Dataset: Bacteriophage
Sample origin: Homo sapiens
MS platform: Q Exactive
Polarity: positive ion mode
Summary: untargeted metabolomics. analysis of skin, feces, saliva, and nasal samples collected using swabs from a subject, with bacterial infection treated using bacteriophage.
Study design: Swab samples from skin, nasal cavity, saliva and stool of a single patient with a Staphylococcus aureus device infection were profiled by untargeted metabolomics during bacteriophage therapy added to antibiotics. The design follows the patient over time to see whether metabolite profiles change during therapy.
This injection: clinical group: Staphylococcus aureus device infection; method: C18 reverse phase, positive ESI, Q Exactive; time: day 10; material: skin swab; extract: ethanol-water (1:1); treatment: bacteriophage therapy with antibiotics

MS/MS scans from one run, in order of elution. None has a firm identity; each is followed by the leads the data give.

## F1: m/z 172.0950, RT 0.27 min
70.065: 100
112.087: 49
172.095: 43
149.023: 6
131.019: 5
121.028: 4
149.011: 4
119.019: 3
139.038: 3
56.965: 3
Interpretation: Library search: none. No confident formula. By mass alone: 112.087 C5H10N3+.

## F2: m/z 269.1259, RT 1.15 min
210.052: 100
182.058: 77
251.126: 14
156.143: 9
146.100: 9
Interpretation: Likely formula C14H18N2O2 ([M+Na]+, ion C14H18N2NaO2+).
Peaks:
  182.058 C10H9NNaO+ (loss of C4H9NO)
  210.052 C11H9NNaO2+ (loss of C3H9N)

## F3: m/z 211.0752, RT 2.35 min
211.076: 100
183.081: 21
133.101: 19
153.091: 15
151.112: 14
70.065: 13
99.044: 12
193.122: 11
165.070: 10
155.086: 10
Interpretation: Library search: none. No confident formula. Neutral losses: CO to 183.081, CH2O2 to 165.070. By mass alone: 155.086 C12H11+, 133.101 C10H13+, 70.065 C4H8N+.

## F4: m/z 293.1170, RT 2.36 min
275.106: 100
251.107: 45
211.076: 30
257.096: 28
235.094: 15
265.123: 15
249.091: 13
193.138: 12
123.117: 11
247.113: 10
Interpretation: The ion is C19H17O3+.

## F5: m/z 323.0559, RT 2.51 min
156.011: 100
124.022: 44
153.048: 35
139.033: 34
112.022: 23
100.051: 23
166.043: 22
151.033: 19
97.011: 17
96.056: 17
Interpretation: [M+H]+ of C11H10N6O4S; a weak lead is O=C(Cn1cnnn1)NC1C(=O)N2C3=C(COC3=O)CSC12 or something close to it.
Ranked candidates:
  O=C(Cn1cnnn1)NC1C(=O)N2C3=C(COC3=O)CSC12 as [M+H]+ 0.40
  O=C(Cn1cnnn1)NC1C(=O)N2C(C(=O)O)=C(CO)CSC12 as [M+H-H2O]+ 0.03
  something else 0.57
Peaks:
  96.056 C4H6N3+
  97.011 C5H5S+
  100.051 C3H6N3O+
  112.022 C5H6NS+
  124.022 C6H6NS+
  139.033 C6H7N2S+
  151.033 C7H7N2S+
  153.048 C7H9N2S+
  156.011 C6H6NO2S+
  166.043 C7H8N3S+

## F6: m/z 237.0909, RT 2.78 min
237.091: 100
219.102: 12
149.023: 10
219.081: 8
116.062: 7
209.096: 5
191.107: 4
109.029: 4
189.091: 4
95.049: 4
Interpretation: Tentative composition C16H13O2+.

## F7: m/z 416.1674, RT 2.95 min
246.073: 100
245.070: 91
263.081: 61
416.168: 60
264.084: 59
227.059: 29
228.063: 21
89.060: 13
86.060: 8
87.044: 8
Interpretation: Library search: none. No confident formula. By mass alone: 89.060 C4H9O2+, 87.044 C4H7O2+, 86.060 C4H8NO+.

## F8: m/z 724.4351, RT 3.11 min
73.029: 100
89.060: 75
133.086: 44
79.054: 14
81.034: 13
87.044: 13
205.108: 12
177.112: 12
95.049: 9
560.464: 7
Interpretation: Likely formula C31H62O17 ([M+NH4]+, ion C31H66NO17+). Class: Carboxylic acids and derivatives.
Ranked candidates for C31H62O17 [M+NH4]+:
  O=C(O)CCOCCOCCOCCOCCOCCOCCOCCOCCOCCOCCOCCOCCOCCOCCO 0.15
  O=COCCOCCOCCOCCOCCOCCOCCOCCOCCOCCOCCOCCOCCOCCOCCO (in silico) 0.10
  COC(=O)COCCOCCOCCOCCOCCOCCOCCOCCOCCOCCOCCOCCOCCOCCO 0.08
  something else 0.67
Peaks:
  73.029 C3H5O2+
  79.054 C6H7+
  81.034 C5H5O+
  87.044 C4H7O2+
  89.060 C4H9O2+
  95.049 C6H7O+
  133.086 C6H13O3+
  177.112 C8H17O4+
  205.108 C9H17O5+

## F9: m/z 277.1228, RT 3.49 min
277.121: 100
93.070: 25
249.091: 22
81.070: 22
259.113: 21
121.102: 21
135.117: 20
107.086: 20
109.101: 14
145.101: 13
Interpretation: The ion is C19H17O2+. This scan alone may not settle the call.
Peaks:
  81.070 C6H9+
  93.070 C7H9+
  107.086 C8H11+
  145.101 C11H13+
  249.091 C17H13O2+ (loss of C2H4)
  259.113 C19H15O+ (loss of H2O)
  277.121 C19H17O2+ precursor

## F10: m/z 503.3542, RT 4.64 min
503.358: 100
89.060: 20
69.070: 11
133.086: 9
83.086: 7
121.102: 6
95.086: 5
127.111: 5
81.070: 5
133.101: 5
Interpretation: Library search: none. No confident formula. By mass alone: 133.101 C10H13+, 133.086 C6H13O3+, 95.086 C7H11+, 89.060 C4H9O2+, 83.086 C6H11+, 81.070 C6H9+, 69.070 C5H9+.

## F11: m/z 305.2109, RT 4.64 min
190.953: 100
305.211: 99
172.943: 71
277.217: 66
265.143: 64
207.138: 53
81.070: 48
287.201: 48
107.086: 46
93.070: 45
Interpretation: The ion is C19H29O3+.
Peaks:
  81.070 C6H9+
  93.070 C7H9+
  107.086 C8H11+
  207.138 C13H19O2+ (loss of C6H10O)
  277.217 C18H29O2+ (loss of CO)
  287.201 C19H27O2+ (loss of H2O)
  305.211 C19H29O3+ precursor

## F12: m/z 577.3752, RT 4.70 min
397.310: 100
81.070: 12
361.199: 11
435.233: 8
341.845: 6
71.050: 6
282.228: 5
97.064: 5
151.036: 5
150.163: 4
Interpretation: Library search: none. No confident formula. By mass alone: 97.064 C6H9O+, 81.070 C6H9+, 71.050 C4H7O+.

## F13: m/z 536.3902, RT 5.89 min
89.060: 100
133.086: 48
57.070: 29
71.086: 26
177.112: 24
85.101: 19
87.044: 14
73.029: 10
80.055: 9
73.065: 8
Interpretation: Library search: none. No confident formula. By mass alone: 133.086 C6H13O3+, 89.060 C4H9O2+, 87.044 C4H7O2+, 85.101 C6H13+, 73.065 C4H9O+, 73.029 C3H5O2+, 71.086 C5H11+.

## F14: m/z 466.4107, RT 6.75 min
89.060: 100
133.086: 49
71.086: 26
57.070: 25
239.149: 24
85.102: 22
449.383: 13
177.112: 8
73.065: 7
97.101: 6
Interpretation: [M+NH4]+ of C25H52O6; a weak lead is CCCCCCCCCCCCCCCOCCOCCOCCOCCOCCO or something close to it. Class: Organooxygen compounds.
Ranked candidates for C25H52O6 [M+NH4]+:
  CCCCCCCCCCCCCCCOCCOCCOCCOCCOCCO 0.54
  something else 0.46
Peaks:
  57.070 C4H9+
  71.086 C5H11+
  73.065 C4H9O+
  85.102 C6H13+
  97.101 C7H13+
  239.149 C10H23O6+
  449.383 C25H53O6+ (loss of NH3)

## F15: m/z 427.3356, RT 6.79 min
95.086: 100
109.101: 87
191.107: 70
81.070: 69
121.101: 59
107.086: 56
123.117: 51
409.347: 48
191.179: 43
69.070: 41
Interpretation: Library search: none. Formula candidates: C24H47N2O2S+ (score 0.20, explains 91%). By mass alone: 123.117 C9H15+, 121.101 C9H13+, 109.101 C8H13+, 107.086 C8H11+, 95.086 C7H11+, 81.070 C6H9+, 69.070 C5H9+.
